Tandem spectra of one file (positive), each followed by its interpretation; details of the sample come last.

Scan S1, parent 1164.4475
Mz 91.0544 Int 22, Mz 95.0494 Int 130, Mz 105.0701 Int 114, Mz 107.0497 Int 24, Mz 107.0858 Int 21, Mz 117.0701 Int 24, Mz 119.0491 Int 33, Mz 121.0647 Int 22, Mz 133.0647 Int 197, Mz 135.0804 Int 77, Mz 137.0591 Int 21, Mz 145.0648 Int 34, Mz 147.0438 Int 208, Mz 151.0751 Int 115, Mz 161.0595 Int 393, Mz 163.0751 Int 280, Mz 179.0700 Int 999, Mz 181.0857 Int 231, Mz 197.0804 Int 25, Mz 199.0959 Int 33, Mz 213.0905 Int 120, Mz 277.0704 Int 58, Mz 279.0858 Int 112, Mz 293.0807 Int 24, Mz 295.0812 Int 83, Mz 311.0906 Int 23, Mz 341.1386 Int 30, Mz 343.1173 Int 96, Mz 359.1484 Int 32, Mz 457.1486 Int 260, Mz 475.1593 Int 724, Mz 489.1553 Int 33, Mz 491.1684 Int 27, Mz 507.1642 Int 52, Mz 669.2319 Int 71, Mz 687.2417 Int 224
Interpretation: Low-mass fragments fit 135.0804 C9H11O+, 105.0701 C8H9+, 95.0494 C6H7O+. It comes off at 324 s.

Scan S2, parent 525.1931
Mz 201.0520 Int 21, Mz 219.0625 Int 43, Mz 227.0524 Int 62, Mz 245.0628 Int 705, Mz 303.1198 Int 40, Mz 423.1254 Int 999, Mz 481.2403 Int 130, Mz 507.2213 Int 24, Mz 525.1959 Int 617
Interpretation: C23H34NaO12+; most likely C23H34O12 as [M+Na]+. No structure assigned. (p = 0.89). It comes off at 324 s.
Annotated peaks: 525.1959 C23H34NaO12+ (precursor); 423.1254 C18H24NaO10+; 303.1198 C15H20NaO5+; 245.0628 C8H14NaO7+; 227.0524 C8H12NaO6+; 219.0625 C10H12NaO4+
Structure candidates for C23H34O12 [M+Na]+, most likely first: CC(=O)OC1C(OCC2=COC(OC(=O)CC(C)C)C3C(CO)C(=O)CC23)OC(CO)C(O)C1O (in silico) (0.10); CC(=O)OC1C(O)C(CO)OC(OCC2=COC(OC(=O)CC(C)C)C3C(CO)C(=O)CC23)C1O (in silico) (0.04); CC(=O)OC1C(OCC2=COC(OC(=O)CC(C)C)C3C(C(=O)O)CCC23)OC(CO)C(O)C1O (in silico) (0.03); other (0.83)

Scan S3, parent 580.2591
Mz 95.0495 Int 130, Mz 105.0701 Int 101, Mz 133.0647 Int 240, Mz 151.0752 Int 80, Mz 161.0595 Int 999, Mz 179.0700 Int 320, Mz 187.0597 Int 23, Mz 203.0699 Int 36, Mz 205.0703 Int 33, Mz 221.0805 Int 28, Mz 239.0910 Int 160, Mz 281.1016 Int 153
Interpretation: Tentatively CC(=O)OCC1(O)C(OC(C)=O)CC2C(COC3OC(CO)C(O)C(O)C3O)=COC(OC(=O)CC(C)C)C21 or a related isomer (C25H38O14, [M+NH4]+). Class: Prenol lipids. (p = 0.52). It comes off at 325 s.
Annotated peaks: 281.1016 C14H17O6+; 239.0910 C12H15O5+; 151.0752 C9H11O2+; 133.0647 C9H9O+; 105.0701 C8H9+; 95.0495 C6H7O+
Structure candidates for C25H38O14 [M+NH4]+, most likely first: CC(=O)OCC1(O)C(OC(C)=O)CC2C(COC3OC(CO)C(O)C(O)C3O)=COC(OC(=O)CC(C)C)C21 (0.18); other (0.82)

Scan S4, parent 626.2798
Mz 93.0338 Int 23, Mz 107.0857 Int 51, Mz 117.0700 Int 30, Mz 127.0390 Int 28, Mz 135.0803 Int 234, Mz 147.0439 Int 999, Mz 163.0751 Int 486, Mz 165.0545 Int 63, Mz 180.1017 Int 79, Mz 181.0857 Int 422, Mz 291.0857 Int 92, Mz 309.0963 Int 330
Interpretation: Tentatively CC(C)CC(=O)OC1OC=C(COC2OC(CO)C(O)C(O)C2OC(=O)C=Cc2ccc(O)cc2)C2CCC(O)(CO)C12 or a related isomer (C30H40O13, [M+NH4]+). Class: Prenol lipids. (p = 0.52). It comes off at 325 s.
Annotated peaks: 309.0963 C15H17O7+; 291.0857 C15H15O6+; 181.0857 C10H13O3+; 180.1017 C10H14NO2+; 165.0545 C9H9O3+; 163.0751 C10H11O2+; 147.0439 C9H7O2+; 135.0803 C9H11O+; 107.0857 C8H11+
Structure candidates for C30H40O13 [M+NH4]+, most likely first: CC(C)CC(=O)OC1OC=C(COC2OC(CO)C(O)C(O)C2OC(=O)C=Cc2ccc(O)cc2)C2CCC(O)(CO)C12 (0.31); CCC(C)C(=O)OC1OC=C(COC2OC(CO)C(O)C(O)C2OC(=O)C=Cc2ccc(O)cc2)C2CCC(O)(CO)C12 (0.13); other (0.56)

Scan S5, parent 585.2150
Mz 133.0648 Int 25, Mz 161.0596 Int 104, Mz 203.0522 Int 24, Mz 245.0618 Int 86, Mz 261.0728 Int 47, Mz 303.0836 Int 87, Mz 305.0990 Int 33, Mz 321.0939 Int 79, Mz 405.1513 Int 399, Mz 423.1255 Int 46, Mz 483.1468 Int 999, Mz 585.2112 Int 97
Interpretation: Tentatively CC(=O)OCC1(O)C(OC(C)=O)CC2C(COC3OC(CO)C(O)C(O)C3O)=COC(OC(=O)CC(C)C)C21 or a related isomer (C25H38O14, [M+Na]+). Class: Prenol lipids. (p = 0.64). It comes off at 326 s.
Annotated peaks: 585.2112 C25H38NaO14+ (precursor); 483.1468 C20H28NaO12+; 423.1255 C18H24NaO10+; 405.1513 C19H26NaO8+; 321.0939 C14H18NaO7+; 303.0836 C14H16NaO6+; 261.0728 C12H14NaO5+
Structure candidates for C25H38O14 [M+Na]+, most likely first: CC(=O)OCC1(O)C(OC(C)=O)CC2C(COC3OC(CO)C(O)C(O)C3O)=COC(OC(=O)CC(C)C)C21 (0.64); other (0.36)

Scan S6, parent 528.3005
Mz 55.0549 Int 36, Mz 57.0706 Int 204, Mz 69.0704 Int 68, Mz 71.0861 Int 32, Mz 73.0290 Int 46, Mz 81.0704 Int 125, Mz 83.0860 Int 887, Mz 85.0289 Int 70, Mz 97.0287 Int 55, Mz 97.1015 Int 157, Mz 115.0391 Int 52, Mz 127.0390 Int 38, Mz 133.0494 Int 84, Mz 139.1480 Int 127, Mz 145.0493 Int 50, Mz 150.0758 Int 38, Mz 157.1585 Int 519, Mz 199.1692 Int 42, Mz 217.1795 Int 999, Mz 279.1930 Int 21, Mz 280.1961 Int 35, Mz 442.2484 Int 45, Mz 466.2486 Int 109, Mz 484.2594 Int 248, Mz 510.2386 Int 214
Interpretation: Ion formula probably C23H46NO12+. (p = 0.63). It comes off at 330 s.
Annotated peaks: 217.1795 C12H25O3+; 199.1692 C12H23O2+; 157.1585 C10H21O+; 145.0493 C6H9O4+; 139.1480 C10H19+; 133.0494 C5H9O4+; 115.0391 C5H7O3+; 97.1015 C7H13+; 97.0287 C5H5O2+; 85.0289 C4H5O2+; 83.0860 C6H11+; 81.0704 C6H9+; 73.0290 C3H5O2+; 69.0704 C5H9+; 57.0706 C4H9+

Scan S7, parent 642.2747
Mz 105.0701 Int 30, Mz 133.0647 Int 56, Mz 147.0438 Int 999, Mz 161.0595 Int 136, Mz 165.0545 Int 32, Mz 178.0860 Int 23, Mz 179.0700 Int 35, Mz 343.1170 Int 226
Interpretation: Tentatively Luzonoside b, CC(C)CC(=O)OC1OC=C(COC2OC(CO)C(O)C(O)C2O)C2CC(OC(=O)C=Cc3ccc(O)cc3)C(O)(CO)C12 or a related isomer (C30H40O14, [M+NH4]+). Class: Prenol lipids. (p = 0.52). It comes off at 334 s.
Annotated peaks: 343.1170 C19H19O6+; 147.0438 C9H7O2+; 133.0647 C9H9O+
Structure candidates for C30H40O14 [M+NH4]+, most likely first: Luzonoside b, CC(C)CC(=O)OC1OC=C(COC2OC(CO)C(O)C(O)C2O)C2CC(OC(=O)C=Cc3ccc(O)cc3)C(O)(CO)C12 (0.21); CC(C)CC(=O)OC1OC=C(COC2OC(CO)C(O)C(O)C2O)C2CC(O)C(O)(COC(=O)C=Cc3ccc(O)cc3)C12 (in silico) (0.05); other (0.74)

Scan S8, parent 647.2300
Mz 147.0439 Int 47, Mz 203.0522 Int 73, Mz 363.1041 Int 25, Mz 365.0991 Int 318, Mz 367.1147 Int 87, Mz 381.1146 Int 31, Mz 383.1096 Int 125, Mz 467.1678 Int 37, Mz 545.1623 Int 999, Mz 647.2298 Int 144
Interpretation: Tentatively Luzonoside b, CC(C)CC(=O)OC1OC=C(COC2OC(CO)C(O)C(O)C2O)C2CC(OC(=O)C=Cc3ccc(O)cc3)C(O)(CO)C12 or a related isomer (C30H40O14, [M+Na]+). Class: Prenol lipids. (p = 0.52). It comes off at 334 s.
Annotated peaks: 647.2298 C30H40NaO14+ (precursor); 545.1623 C25H30NaO12+; 383.1096 C19H20NaO7+; 367.1147 C19H20NaO6+; 365.0991 C19H18NaO6+; 203.0522 C6H12NaO6+; 147.0439 C9H7O2+
Structure candidates for C30H40O14 [M+Na]+, most likely first: Luzonoside b, CC(C)CC(=O)OC1OC=C(COC2OC(CO)C(O)C(O)C2O)C2CC(OC(=O)C=Cc3ccc(O)cc3)C(O)(CO)C12 (0.21); CC(C)CC(=O)OC1OC=C(COC2OC(CO)C(O)C(O)C2O)C2CC(O)C(O)(COC(=O)C=Cc3ccc(O)cc3)C12 (in silico) (0.05); other (0.74)

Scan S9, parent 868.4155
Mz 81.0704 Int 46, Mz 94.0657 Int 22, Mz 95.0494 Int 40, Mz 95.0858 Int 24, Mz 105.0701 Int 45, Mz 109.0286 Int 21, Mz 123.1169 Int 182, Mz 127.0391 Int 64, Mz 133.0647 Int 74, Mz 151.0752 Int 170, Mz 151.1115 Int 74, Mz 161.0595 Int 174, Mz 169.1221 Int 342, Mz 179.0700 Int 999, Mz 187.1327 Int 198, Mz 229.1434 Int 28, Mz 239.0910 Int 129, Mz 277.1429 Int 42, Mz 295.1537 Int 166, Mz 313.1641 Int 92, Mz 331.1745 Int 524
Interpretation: Low-mass fragments fit 169.1221 C10H17O2+, 151.1115 C10H15O+, 127.0391 C6H7O3+, 123.1169 C9H15+. It comes off at 335 s.

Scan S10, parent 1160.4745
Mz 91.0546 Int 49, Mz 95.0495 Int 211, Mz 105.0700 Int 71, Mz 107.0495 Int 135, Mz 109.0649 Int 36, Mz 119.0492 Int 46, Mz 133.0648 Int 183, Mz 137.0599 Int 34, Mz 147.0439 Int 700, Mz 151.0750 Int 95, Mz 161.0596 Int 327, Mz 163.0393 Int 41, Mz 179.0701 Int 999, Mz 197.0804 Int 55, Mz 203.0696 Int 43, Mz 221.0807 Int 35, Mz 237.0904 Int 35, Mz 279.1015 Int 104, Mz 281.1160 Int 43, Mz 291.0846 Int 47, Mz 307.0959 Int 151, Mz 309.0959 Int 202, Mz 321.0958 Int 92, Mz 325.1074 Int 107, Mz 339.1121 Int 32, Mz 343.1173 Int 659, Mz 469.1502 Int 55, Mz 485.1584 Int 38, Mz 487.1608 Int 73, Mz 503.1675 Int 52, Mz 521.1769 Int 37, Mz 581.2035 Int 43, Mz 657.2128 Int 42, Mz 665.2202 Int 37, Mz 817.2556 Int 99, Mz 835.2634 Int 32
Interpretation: Low-mass fragments fit 107.0495 C7H7O+, 105.0700 C8H9+, 95.0495 C6H7O+. It comes off at 337 s.

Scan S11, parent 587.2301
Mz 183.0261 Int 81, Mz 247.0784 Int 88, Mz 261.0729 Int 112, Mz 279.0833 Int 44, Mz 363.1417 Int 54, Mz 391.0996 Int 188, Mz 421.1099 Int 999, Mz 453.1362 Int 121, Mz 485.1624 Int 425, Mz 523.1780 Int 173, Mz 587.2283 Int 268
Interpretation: C25H40NaO14+; most likely C25H40O14 as [M+Na]+. No structure assigned. Much of the strong signal is not assigned to this ion. It comes off at 339 s.

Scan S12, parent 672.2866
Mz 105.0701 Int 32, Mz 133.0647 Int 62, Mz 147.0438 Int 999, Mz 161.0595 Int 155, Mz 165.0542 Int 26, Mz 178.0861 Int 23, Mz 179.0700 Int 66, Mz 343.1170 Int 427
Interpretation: C31H46NO15+; most likely C31H42O15 as [M+NH4]+. No structure assigned. This ion alone may not settle the call. (p = 0.87). It comes off at 340 s.
Annotated peaks: 343.1170 C19H19O6+; 147.0438 C9H7O2+; 133.0647 C9H9O+

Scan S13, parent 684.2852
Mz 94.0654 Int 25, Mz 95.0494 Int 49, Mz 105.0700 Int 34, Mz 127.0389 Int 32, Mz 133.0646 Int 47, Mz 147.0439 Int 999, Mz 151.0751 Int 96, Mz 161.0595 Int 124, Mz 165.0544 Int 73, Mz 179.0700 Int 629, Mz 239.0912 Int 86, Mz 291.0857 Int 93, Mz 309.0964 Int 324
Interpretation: Tentatively CC(=O)OCC1(O)C(O)CC2C(COC3OC(CO)C(O)C(O)C3OC(=O)C=Cc3ccc(O)cc3)=COC(OC(=O)CC(C)C)C21 or a related isomer (C32H42O15, [M+NH4]+). Class: Prenol lipids. (p = 0.52). It comes off at 340 s.
Annotated peaks: 309.0964 C15H17O7+; 291.0857 C15H15O6+; 239.0912 C12H15O5+; 165.0544 C9H9O3+; 151.0751 C9H11O2+; 147.0439 C9H7O2+; 133.0646 C9H9O+; 95.0494 C6H7O+

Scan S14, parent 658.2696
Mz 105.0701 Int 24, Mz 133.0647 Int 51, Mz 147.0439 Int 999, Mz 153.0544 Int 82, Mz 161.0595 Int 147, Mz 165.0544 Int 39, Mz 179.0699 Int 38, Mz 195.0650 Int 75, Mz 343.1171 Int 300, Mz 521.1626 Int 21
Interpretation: C30H44NO15+; most likely C30H40O15 as [M+NH4]+. No structure assigned. Class: Prenol lipids. (p = 0.86). It comes off at 343 s.
Annotated peaks: 343.1171 C19H19O6+; 195.0650 C10H11O4+; 153.0544 C8H9O3+; 147.0439 C9H7O2+; 133.0647 C9H9O+

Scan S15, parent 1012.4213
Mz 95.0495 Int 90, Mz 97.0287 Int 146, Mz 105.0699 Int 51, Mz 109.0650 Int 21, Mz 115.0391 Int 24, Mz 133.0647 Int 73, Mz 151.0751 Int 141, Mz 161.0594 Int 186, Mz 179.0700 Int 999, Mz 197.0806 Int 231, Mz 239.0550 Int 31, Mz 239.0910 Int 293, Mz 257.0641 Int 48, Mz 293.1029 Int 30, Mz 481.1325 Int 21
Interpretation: Low-mass fragments fit 105.0699 C8H9+, 97.0287 C5H5O2+, 95.0495 C6H7O+. It comes off at 347 s.

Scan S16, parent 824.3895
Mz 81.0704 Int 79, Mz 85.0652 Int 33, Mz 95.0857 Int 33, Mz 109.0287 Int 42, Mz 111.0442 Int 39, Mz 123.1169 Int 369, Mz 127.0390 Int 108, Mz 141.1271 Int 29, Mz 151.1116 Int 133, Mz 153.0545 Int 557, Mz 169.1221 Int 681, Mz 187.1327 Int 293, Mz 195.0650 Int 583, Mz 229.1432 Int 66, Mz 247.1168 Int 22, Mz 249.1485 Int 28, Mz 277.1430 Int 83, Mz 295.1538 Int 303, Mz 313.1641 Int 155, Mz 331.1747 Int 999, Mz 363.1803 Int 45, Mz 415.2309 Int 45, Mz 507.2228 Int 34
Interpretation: Low-mass fragments fit 169.1221 C10H17O2+, 153.0545 C8H9O3+, 151.1116 C10H15O+, 127.0390 C6H7O3+, 123.1169 C9H15+, 81.0704 C6H9+. It comes off at 347 s.

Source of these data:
Sample origin: Viburnum dentatum
MS platform: Orbitrap Fusion
Sample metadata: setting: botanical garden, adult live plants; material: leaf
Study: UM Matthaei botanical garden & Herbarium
